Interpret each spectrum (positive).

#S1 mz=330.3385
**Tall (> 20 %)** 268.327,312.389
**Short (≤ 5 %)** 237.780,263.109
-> Ion formula probably C20H44NO2+. Much of the strong signal is not assigned to this ion. RT 538 s.

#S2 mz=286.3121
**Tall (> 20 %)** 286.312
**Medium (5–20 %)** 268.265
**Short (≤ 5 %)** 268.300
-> Ion formula probably C18H40NO+. This scan alone may not settle the call. RT 538 s.

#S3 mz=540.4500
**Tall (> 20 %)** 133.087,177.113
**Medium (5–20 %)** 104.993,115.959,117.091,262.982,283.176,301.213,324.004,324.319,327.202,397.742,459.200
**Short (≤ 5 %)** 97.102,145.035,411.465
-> C28H62NO8+; most likely C28H58O8 as [M+NH4]+. No structure assigned. This scan alone may not settle the call. (p = 0.92). RT 539 s.
Peak assignments: 97.102 = C7H13+; 117.091 = C6H13O2+; 283.176 = C12H27O7+
Ranked candidates for C28H58O8 [M+NH4]+: 0.25 CCCCCCCCCCCCCCOCCOCCOCCOCCOCCOCCOCCO; 0.75 none of these

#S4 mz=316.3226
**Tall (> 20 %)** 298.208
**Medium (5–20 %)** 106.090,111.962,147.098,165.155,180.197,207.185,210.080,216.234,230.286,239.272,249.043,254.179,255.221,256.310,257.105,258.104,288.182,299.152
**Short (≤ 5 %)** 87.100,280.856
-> Ion formula probably C19H42NO2+. Much of the strong signal is not assigned to this ion. RT 541 s.

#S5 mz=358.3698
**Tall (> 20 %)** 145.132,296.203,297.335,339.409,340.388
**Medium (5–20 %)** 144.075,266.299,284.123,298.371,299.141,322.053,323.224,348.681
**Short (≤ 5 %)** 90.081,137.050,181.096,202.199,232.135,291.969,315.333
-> Ion formula probably C22H48NO2+. RT 544 s.

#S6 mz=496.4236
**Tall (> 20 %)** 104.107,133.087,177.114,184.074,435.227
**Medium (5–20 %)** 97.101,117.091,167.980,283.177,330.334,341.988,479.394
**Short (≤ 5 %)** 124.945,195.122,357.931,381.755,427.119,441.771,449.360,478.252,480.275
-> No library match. No formula scored well. Small ions: 133.087 C6H13O3+, 117.091 C6H13O2+, 104.107 C5H14NO+, 97.101 C7H13+. Possible markers: 133.087 (polyethylene glycol unit), 104.107 (choline). RT 549 s.

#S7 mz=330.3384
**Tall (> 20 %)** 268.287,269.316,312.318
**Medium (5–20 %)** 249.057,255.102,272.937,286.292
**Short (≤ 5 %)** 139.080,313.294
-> The ion is C20H44NO2+. This scan alone may not settle the call. Much of the strong signal is not assigned to this ion. RT 558 s.

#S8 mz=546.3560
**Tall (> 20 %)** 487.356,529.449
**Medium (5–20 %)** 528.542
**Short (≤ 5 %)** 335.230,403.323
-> Ion formula probably C26H54NNaO7P+. Much of the strong signal is not assigned to this ion. RT 558 s.

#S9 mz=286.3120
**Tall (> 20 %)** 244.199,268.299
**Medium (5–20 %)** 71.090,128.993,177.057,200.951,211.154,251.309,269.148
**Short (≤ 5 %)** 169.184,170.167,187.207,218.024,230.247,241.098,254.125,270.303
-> Ion formula probably C18H40NO+. RT 561 s.

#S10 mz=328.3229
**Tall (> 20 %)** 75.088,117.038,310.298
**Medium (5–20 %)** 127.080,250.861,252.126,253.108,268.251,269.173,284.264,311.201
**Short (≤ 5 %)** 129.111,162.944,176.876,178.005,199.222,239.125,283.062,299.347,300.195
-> Ion formula probably C20H42NO2+. Much of the strong signal is not assigned to this ion. RT 563 s.

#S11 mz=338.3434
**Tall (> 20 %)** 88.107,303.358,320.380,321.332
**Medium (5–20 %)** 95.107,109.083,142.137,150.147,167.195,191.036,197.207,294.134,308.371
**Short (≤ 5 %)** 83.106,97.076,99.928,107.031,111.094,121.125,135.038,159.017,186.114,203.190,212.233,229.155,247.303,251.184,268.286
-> Ion formula probably C22H44NO+. This scan alone may not settle the call. Much of the strong signal is not assigned to this ion. RT 563 s.

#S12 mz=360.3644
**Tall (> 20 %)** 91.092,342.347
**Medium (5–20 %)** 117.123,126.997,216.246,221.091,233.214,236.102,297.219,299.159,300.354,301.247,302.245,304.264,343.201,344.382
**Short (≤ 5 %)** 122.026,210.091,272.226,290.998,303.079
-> Ion formula probably C25H46N+. Much of the strong signal is not assigned to this ion. RT 569 s.

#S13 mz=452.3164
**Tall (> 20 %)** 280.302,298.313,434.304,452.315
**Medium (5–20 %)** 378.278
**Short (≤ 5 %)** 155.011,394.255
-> Tentatively the lipid LPE O-17:1 (C22H46NO6P, [M+H]+). (p = 0.63). RT 571 s.
Peak assignments: 280.302 = C19H38N+; 298.313 = C19H40NO+; 378.278 = C19H41NO4P+; 434.304 = C22H45NO5P+; 452.315 = C22H47NO6P+ precursor

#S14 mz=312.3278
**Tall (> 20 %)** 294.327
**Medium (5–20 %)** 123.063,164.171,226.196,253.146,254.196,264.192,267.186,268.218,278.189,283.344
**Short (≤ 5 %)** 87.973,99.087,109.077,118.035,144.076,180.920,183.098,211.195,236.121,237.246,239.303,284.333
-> Ion formula probably C20H42NO+. This scan alone may not settle the call. Much of the strong signal is not assigned to this ion. RT 575 s.

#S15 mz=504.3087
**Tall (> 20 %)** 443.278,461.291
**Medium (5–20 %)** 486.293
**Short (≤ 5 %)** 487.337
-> Likely the lipid LPE 18:0 (C23H48NO7P, [M+Na]+). This scan alone may not settle the call. (p = 0.75). RT 576 s.

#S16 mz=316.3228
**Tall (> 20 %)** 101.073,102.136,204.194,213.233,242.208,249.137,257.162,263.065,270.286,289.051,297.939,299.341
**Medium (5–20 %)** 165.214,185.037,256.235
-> Ion formula probably C19H42NO2+. Much of the strong signal is not assigned to this ion. RT 578 s.

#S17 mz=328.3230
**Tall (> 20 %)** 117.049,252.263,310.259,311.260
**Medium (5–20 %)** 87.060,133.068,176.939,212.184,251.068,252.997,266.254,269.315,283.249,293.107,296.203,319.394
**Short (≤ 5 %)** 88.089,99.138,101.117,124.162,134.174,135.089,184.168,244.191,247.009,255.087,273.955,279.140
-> Ion formula probably C20H42NO2+. Much of the strong signal is not assigned to this ion. RT 584 s.

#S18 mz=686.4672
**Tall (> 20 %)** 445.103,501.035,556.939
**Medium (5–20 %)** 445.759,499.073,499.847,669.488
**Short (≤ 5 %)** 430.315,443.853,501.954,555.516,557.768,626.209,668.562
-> Ion formula probably C40H64NO8+. This scan alone may not settle the call. Much of the strong signal is not assigned to this ion. RT 587 s.

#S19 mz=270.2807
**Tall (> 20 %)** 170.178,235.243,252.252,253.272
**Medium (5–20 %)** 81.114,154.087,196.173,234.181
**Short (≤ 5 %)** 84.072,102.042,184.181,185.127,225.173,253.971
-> Ion formula probably C17H36NO+. This scan alone may not settle the call. Much of the strong signal is not assigned to this ion. RT 588 s.

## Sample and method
Sample origin: Homo sapiens
Acquired on: LTQ Orbitrap Velos
Preparation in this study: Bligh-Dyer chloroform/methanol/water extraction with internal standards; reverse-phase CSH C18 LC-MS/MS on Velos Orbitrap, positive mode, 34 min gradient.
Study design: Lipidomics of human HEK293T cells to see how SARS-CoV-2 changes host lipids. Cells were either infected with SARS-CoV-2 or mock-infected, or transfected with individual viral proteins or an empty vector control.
Time: 48 h
Material: cells
Strain: HEK293T
Treatment: viral protein E plasmid
Study: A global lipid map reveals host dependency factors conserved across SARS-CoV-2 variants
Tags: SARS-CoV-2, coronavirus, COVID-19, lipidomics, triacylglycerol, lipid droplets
